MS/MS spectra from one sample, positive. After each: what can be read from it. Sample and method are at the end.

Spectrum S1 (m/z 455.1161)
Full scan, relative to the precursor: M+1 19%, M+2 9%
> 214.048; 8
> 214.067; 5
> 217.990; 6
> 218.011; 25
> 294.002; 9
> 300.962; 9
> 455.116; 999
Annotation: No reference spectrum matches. Ranked ion formulas (unconfirmed): C14H24N4O11P+ 0.15. tR 1.4 min. Energy setting: 40.

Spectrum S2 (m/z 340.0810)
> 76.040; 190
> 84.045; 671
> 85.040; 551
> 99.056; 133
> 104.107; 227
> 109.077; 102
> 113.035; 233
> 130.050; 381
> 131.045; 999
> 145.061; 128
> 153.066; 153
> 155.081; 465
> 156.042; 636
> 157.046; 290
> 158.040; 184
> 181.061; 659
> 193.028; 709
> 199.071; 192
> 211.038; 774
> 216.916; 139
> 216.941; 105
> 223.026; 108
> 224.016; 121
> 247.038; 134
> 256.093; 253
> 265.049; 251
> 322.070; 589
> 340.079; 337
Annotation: Likely NC(CCC(=O)NC(CS(=O)O)C(=O)NCC(=O)O)C(=O)O or a close isomer (C10H17N3O8S, [M+H]+). Likely class: Carboxylic acids and derivatives. tR 1.3 min. Energy setting: 40.
Structure candidates for C10H17N3O8S [M+H]+, most likely first: 71% NC(CCC(=O)NC(CS(=O)O)C(=O)NCC(=O)O)C(=O)O; 29% other
Peak assignments: m/z 340.079 C10H18N3O8S+ (precursor); m/z 322.070 C10H16N3O7S+ (H2O lost); m/z 265.049 C8H13N2O6S+ (C2H5NO2 lost); m/z 256.093 C10H14N3O5+ (H4O3S lost); m/z 247.038 C8H11N2O5S+ (C2H7NO3 lost); m/z 224.016 C4H6N3O8+; m/z 211.038 C5H11N2O5S+; m/z 199.071 C8H11N2O4+; m/z 193.028 C5H9N2O4S+; m/z 181.061 C8H9N2O3+; m/z 156.042 C7H8O4+•; m/z 155.081 C7H11N2O2+; m/z 153.066 C7H9N2O2+; m/z 145.061 C5H9N2O3+; m/z 131.045 C4H7N2O3+; m/z 130.050 C5H8NO3+; m/z 113.035 C4H5N2O2+; m/z 109.077 C6H9N2+; m/z 104.107 C5H14NO+; m/z 99.056 C4H7N2O+; m/z 85.040 C3H5N2O+; m/z 84.045 C4H6NO+; m/z 76.040 C2H6NO2+

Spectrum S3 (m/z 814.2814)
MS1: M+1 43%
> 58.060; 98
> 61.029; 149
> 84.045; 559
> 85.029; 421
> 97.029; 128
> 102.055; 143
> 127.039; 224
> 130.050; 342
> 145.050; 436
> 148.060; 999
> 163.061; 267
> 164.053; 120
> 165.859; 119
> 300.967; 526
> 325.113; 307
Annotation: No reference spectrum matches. No formula scored well. Fragments with one fitting formula: 130.050 C5H8NO3+, 102.055 C4H8NO2+, 97.029 C5H5O2+, 85.029 C4H5O2+, 84.045 C4H6NO+, 61.029 C2H5O2+. Often a marker: 84.045 (glutamate or glutamine fragment); isomers are possible. tR 1.4 min. Energy setting: 40.

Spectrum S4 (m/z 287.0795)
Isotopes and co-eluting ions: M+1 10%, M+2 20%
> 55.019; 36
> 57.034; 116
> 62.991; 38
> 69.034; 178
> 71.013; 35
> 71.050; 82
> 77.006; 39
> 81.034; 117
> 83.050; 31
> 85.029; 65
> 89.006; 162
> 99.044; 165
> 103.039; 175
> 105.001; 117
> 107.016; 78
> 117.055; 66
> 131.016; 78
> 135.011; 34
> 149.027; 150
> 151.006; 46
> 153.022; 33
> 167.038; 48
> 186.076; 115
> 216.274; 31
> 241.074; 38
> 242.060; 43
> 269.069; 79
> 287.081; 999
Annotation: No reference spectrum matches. No formula scored well. Mass differences fit H2O to 269.069, CH3NO to 242.060, CH2O2 to 241.074, C6H12O6 to 107.016. Fragments with one fitting formula: 117.055 C5H9O3+, 103.039 C4H7O3+, 99.044 C5H7O2+, 85.029 C4H5O2+, 83.050 C5H7O+, 81.034 C5H5O+, 71.050 C4H7O+, 71.013 C3H3O2+, 69.034 C4H5O+, 57.034 C3H5O+, 55.019 C3H3O+. tR 1.4 min. Energy setting: 40.

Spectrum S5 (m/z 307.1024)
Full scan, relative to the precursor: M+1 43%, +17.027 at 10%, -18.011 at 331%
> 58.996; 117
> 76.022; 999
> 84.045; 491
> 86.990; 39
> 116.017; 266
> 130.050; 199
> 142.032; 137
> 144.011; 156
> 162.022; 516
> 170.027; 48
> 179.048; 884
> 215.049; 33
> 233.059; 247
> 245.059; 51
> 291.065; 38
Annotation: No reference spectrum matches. No formula scored well. Fragments with one fitting formula: 130.050 C5H8NO3+, 84.045 C4H6NO+. Often a marker: 84.045 (glutamate or glutamine fragment); isomers are possible. tR 1.4 min. Energy setting: 40.

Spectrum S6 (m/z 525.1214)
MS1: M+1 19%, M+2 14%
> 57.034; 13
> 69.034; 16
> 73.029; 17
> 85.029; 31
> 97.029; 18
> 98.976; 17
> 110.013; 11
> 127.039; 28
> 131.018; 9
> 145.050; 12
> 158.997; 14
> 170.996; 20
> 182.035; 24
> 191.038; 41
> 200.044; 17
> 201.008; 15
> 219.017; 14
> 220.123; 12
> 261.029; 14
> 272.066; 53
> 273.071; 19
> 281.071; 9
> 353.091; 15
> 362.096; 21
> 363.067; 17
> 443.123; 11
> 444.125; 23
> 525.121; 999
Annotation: Composition C21H26NaO14+; not identified further. This ion alone may not settle the call. tR 1.4 min. Energy setting: 40.

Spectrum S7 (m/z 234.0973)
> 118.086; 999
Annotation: Best ion formula, uncertain: C9H16NO6+. tR 1.3 min. Energy setting: 40.
Peak assignments: m/z 118.086 C5H12NO2+

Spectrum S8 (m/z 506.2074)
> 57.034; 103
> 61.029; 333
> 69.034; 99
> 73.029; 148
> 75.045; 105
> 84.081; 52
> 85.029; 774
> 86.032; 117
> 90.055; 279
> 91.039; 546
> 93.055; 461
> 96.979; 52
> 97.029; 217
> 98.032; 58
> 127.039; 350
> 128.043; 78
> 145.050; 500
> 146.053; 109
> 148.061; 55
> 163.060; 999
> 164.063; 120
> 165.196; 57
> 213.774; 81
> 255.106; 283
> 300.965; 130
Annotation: Best ion formula, uncertain: C18H36NO15+. tR 1.4 min. Energy setting: 40.
Peak assignments: m/z 163.060 C6H11O5+; m/z 145.050 C6H9O4+; m/z 127.039 C6H7O3+; m/z 97.029 C5H5O2+; m/z 93.055 C3H9O3+; m/z 91.039 C3H7O3+; m/z 85.029 C4H5O2+; m/z 75.045 C3H7O2+; m/z 73.029 C3H5O2+; m/z 69.034 C4H5O+; m/z 61.029 C2H5O2+; m/z 57.034 C3H5O+

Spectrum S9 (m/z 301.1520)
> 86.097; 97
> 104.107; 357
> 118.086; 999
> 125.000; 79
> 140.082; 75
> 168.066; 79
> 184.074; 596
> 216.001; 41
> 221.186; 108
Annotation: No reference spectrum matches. Ranked ion formulas (unconfirmed): C10H26N2O6P+ 0.11. Fragments with one fitting formula: 140.082 C6H10N3O+, 118.086 C5H12NO2+, 104.107 C5H14NO+, 86.097 C5H12N+. Often a marker: 104.107 (choline); isomers are possible. The spectrum may be mixed. tR 1.4 min. Energy setting: 40.

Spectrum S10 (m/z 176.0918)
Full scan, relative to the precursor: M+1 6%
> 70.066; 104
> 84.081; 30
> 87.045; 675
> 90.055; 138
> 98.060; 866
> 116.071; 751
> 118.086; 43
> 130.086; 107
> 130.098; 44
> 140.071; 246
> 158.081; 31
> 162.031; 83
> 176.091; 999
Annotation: [M+H]+ of C7H13NO4, probably Spermidic acid, O=C(O)CCCNCCC(=O)O. Likely class: Carboxylic acids and derivatives. tR 1.4 min. Energy setting: 40.
Structure candidates for C7H13NO4 [M+H]+, most likely first: 70% Spermidic acid, O=C(O)CCCNCCC(=O)O; 30% other
Peak assignments: m/z 176.091 C7H14NO4+ (precursor); m/z 140.071 C7H10NO2+ (2 H2O lost); m/z 130.086 C6H12NO2+ (CH2O2 lost); m/z 118.086 C5H12NO2+ (C2H2O2 lost); m/z 116.071 C5H10NO2+ (C2H4O2 lost); m/z 98.060 C5H8NO+ (C2H6O3 lost); m/z 90.055 C3H8NO2+ (C4H6O2 lost); m/z 87.045 C4H7O2+ from *CCCC(=O)O; m/z 70.066 C4H8N+

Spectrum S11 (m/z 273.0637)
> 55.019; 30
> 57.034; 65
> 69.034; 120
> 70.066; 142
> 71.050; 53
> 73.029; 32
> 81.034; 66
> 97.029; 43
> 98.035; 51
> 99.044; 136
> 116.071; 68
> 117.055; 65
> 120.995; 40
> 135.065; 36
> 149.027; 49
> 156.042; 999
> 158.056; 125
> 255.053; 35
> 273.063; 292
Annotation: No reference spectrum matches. Ranked ion formulas (unconfirmed): C11H14ClN2O4+ 0.22; C10H14N2O5P+ 0.12. Fragments with one fitting formula: 117.055 C5H9O3+, 116.071 C5H10NO2+, 99.044 C5H7O2+, 98.035 C3H4N3O+, 81.034 C5H5O+, 71.050 C4H7O+, 70.066 C4H8N+, 69.034 C4H5O+, 57.034 C3H5O+. The spectrum may be mixed. tR 1.4 min. Energy setting: 40.

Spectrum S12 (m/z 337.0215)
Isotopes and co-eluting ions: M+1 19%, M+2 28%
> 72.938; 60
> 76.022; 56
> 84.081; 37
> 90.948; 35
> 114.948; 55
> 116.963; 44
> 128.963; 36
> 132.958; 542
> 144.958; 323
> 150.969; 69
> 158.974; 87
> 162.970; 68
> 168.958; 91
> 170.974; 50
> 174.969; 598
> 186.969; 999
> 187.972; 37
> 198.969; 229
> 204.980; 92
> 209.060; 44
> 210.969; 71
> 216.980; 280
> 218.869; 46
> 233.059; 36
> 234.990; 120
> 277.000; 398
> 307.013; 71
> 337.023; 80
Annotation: Reads as inorganic or metal-containing ion. tR 1.5 min. Energy setting: 40.

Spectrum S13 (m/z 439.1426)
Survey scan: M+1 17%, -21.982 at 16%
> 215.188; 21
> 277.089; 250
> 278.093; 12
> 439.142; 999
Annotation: Ion C15H28NaO13+, likely [M+Na]+ of C15H28O13; structure open. tR 1.4 min. Energy setting: 40.
Structure candidates for C15H28O13 [M+Na]+, most likely first: 7% OCC(O)COC1OC(CO)C(OC2OC(CO)C(O)C(O)C2O)C(O)C1O; 5% 2-(D-glucopyranosyloxy)-3-hydroxypropyl D-galactopyranoside, OCC(COC1OC(CO)C(O)C(O)C1O)OC1OC(CO)C(O)C(O)C1O; 3% OCC1OC(OCC(O)COC2OC(CO)C(O)C(O)C2O)C(O)C(O)C1O; 85% other
Peak assignments: m/z 439.142 C15H28NaO13+ (precursor); m/z 277.089 C9H18NaO8+

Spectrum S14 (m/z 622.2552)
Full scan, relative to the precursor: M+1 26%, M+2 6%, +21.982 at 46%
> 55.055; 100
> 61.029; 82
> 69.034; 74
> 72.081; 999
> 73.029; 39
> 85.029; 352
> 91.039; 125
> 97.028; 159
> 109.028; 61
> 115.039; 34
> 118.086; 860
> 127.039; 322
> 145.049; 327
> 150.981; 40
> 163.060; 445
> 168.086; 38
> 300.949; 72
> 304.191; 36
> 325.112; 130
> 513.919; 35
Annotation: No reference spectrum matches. No formula scored well. Fragments with one fitting formula: 118.086 C5H12NO2+, 91.039 C3H7O3+, 85.029 C4H5O2+, 72.081 C4H10N+, 69.034 C4H5O+, 61.029 C2H5O2+, 55.055 C4H7+. tR 1.4 min. Energy setting: 40.

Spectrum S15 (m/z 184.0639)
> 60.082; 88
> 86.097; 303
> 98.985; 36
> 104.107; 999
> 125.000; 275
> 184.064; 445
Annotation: [M+H]+ of C5H13NO4S, probably choline sulfate, C[N+](C)(C)CCOS(=O)(=O)[O-]. Likely class: Organic sulfuric acids and derivatives. The spectrum may be mixed. tR 1.3 min. Energy setting: 40.
Structure candidates for C5H13NO4S [M+H]+, most likely first: 74% choline sulfate, C[N+](C)(C)CCOS(=O)(=O)[O-]; 26% other
Peak assignments: m/z 184.064 C5H14NO4S+ (precursor); m/z 104.107 C5H14NO+ choline; m/z 86.097 C5H12N+ (H2O4S lost); m/z 60.082 C3H10N+ protonated trimethylamine

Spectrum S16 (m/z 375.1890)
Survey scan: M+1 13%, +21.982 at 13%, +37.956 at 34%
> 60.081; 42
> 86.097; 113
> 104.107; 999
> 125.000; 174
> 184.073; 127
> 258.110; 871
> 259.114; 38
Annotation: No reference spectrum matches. Ranked ion formulas (unconfirmed): C13H32N2O8P+ 0.57. The first would be C13H31N2O8P as [M+H]+. Under C13H32N2O8P+: fragment formulas: 258.110 C8H21NO6P+, 184.073 C5H15NO4P+, 125.000 C2H6O4P+, 104.107 C5H14NO+, 86.097 C5H12N+, 60.081 C3H10N+. tR 1.3 min. Energy setting: 40.

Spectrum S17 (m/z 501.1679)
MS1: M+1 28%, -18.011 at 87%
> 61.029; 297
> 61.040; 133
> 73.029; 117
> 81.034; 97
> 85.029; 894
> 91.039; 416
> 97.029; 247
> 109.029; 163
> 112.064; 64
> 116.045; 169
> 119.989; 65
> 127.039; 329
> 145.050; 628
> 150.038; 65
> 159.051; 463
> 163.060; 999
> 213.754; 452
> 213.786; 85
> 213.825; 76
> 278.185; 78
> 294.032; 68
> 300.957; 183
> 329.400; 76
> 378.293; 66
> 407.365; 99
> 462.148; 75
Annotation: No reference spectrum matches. No formula scored well. Fragments with one fitting formula: 109.029 C6H5O2+, 97.029 C5H5O2+, 91.039 C3H7O3+, 85.029 C4H5O2+, 81.034 C5H5O+, 73.029 C3H5O2+, 61.029 C2H5O2+. tR 1.4 min. Energy setting: 40.

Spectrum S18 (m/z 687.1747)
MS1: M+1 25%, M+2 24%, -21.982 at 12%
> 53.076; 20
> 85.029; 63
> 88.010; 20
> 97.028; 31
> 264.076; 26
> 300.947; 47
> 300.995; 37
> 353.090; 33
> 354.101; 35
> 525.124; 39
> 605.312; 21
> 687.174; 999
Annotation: Best ion formula, uncertain: C27H36NaO19+. A better scan would help confirm this. tR 1.4 min. Energy setting: 40.
Peak assignments: m/z 687.174 C27H36NaO19+ (precursor); m/z 525.124 C21H26NaO14+; m/z 264.076 C15H13NaO3+•; m/z 97.028 C5H5O2+; m/z 85.029 C4H5O2+

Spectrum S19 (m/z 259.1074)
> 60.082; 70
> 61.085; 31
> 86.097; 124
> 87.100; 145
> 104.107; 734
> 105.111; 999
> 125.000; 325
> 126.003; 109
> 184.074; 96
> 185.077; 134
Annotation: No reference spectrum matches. No formula scored well. Fragments with one fitting formula: 104.107 C5H14NO+, 86.097 C5H12N+, 60.082 C3H10N+. Often a marker: 104.107 (choline); isomers are possible. The spectrum may be mixed. tR 1.3 min. Energy setting: 40.

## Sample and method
Sample origin: Triticum aestivum
Instrument: Thermo Q Exactive HF-X Orbitrap
Material: grain
Extract: 80% methanol
Strain: Zhengmai 7698
Method: positive polarity, C18
Sample: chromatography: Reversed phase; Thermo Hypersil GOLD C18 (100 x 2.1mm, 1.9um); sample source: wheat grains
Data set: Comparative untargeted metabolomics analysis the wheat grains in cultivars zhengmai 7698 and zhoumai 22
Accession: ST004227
